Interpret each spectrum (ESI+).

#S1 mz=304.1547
182.118   61 [C10H16NO2+]
304.154   100 [C17H22NO4+ precursor]
Assignment: Likely Cocaine, COC(=O)C1C(OC(=O)c2ccccc2)CC2CCC1N2C (C17H21NO4, [M+H]+). RT 3.2 min.
Ranked candidates for C17H21NO4 [M+H]+: Cocaine, COC(=O)C1C(OC(=O)c2ccccc2)CC2CCC1N2C, p=0.89; none of these, p=0.11

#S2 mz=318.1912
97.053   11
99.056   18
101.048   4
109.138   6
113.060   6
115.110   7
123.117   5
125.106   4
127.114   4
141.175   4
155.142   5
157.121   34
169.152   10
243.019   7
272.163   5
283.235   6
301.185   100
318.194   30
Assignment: The ion is C15H28NO6+. A better scan would help confirm this. Much of the strong signal is not assigned to this ion. RT 2.9 min.

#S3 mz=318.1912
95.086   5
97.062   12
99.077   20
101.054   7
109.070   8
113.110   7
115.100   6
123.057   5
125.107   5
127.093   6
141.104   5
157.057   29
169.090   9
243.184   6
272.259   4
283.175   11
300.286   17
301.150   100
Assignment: The ion is C15H28NO6+. A better scan would help confirm this. RT 3.1 min.

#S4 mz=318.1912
95.085   5 [C7H11+]
97.065   41 [C6H9O+]
99.044   100 [C5H7O2+]
101.059   16 [C5H9O2+]
109.065   3
111.044   4
111.081   3
113.060   11 [C6H9O2+]
115.075   33 [C6H11O2+]
123.081   7 [C8H11O+]
125.060   4
127.075   5 [C7H11O2+]
137.096   4
141.091   7 [C8H13O2+]
142.116   7
145.050   5 [C6H9O4+]
157.086   40 [C8H13O3+]
216.154   7
Assignment: Likely formula C15H24O6 ([M+NH4]+, ion C15H28NO6+). RT 2.9 min.
Ranked candidates for C15H24O6 [M+NH4]+: CC=COC1C(C2COC(C)(C)O2)OC2OC(C)(C)OC21, p=0.11; none of these, p=0.89

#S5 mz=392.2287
97.064   99 [C6H9O+]
99.044   100 [C5H7O2+]
101.059   32 [C5H9O2+]
111.080   21 [C7H11O+]
113.060   83 [C6H9O2+]
115.075   55 [C6H11O2+]
121.102   19 [C9H13+]
123.080   46 [C8H11O+]
127.075   26 [C7H11O2+]
131.070   34 [C6H11O3+]
137.096   19 [C9H13O+]
141.091   25 [C8H13O2+]
165.091   20 [C10H13O2+]
169.086   39 [C9H13O3+]
189.236   20
333.158   27
360.147   57
374.285   20
Assignment: Tentative composition C18H34NO8+. RT 3.3 min.

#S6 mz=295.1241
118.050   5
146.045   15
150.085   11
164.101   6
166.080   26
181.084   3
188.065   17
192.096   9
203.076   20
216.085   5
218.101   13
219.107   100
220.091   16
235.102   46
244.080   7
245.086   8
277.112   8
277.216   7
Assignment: By mass alone: 146.045 C5H8NO4+, 118.050 C4H8NO3+. RT 2.9 min.

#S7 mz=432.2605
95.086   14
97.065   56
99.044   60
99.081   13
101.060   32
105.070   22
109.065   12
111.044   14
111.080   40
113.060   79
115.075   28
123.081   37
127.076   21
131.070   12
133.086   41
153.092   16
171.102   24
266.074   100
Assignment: By mass alone: 171.102 C9H15O3+, 133.086 C6H13O3+, 131.070 C6H11O3+, 127.076 C7H11O2+, 123.081 C8H11O+, 115.075 C6H11O2+, 113.060 C6H9O2+, 111.080 C7H11O+, 111.044 C6H7O2+, 109.065 C7H9O+, 105.070 C8H9+, 101.060 C5H9O2+, 99.081 C6H11O+, 99.044 C5H7O2+, 97.065 C6H9O+, 95.086 C7H11+. Possible markers: 133.086 (polyethylene glycol unit). RT 3.3 min.

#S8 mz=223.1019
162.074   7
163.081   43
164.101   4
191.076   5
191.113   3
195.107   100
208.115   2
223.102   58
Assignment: Mass differences fit CO to 195.107, C2H4O2 to 163.081. RT 3.2 min.

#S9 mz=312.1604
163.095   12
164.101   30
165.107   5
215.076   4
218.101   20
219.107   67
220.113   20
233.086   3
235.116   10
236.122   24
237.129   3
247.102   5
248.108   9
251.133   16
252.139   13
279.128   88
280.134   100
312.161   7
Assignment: Mass differences fit CH4O to 280.134, C2H4O2 to 252.139. RT 3.1 min.

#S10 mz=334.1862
93.926   26
97.065   100 [C6H9O+]
99.044   46 [C5H7O2+]
109.065   39 [C7H9O+]
111.080   27 [C7H11O+]
113.060   64 [C6H9O2+]
115.075   52 [C6H11O2+]
131.070   43 [C6H11O3+]
149.060   26 [C9H9O2+]
164.101   52
170.068   23
170.955   25
194.136   26
198.960   23
215.128   29 [C11H19O4+]
274.120   24
287.080   26
316.191   32
Assignment: Likely formula C15H24O7 ([M+NH4]+, ion C15H28NO7+). A better scan would help confirm this. RT 2.9 min.

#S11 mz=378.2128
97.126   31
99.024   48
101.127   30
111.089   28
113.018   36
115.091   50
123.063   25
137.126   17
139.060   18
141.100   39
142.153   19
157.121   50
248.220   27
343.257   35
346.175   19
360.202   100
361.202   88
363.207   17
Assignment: Tentative composition C17H32NO8+. A better scan would help confirm this. RT 3.2 min.

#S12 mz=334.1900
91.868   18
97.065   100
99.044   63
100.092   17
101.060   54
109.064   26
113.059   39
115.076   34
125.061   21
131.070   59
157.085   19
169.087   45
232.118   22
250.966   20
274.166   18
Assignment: By mass alone: 131.070 C6H11O3+, 115.076 C6H11O2+, 101.060 C5H9O2+, 99.044 C5H7O2+, 97.065 C6H9O+. RT 3.2 min.

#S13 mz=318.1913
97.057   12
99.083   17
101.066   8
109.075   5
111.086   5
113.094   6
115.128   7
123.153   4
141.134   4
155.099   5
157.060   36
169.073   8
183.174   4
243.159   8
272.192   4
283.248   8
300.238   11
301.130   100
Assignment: The ion is C15H28NO6+. A better scan would help confirm this. Much of the strong signal is not assigned to this ion. RT 3.2 min.

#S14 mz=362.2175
95.086   12 [C7H11+]
97.064   75 [C6H9O+]
99.044   100 [C5H7O2+]
101.060   45 [C5H9O2+]
101.977   12
111.080   21 [C7H11O+]
113.060   76 [C6H9O2+]
115.076   30 [C6H11O2+]
123.080   31 [C8H11O+]
131.070   26 [C6H11O3+]
157.086   19 [C8H13O3+]
204.181   13
274.223   13
302.143   14
303.149   56
304.162   12
329.197   19
331.143   16
Assignment: Likely formula C17H28O7 ([M+NH4]+, ion C17H32NO7+). RT 3.0 min.

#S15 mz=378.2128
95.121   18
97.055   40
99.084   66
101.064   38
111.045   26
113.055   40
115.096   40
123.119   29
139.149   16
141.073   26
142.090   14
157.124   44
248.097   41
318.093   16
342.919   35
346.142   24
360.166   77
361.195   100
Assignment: Tentative composition C17H32NO8+. A better scan would help confirm this. RT 3.3 min.

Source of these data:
Instrument: LTQ Velos ETD
Method: LC-MS/MS lipidomics positive mode
Run type: pooled QC
Dataset: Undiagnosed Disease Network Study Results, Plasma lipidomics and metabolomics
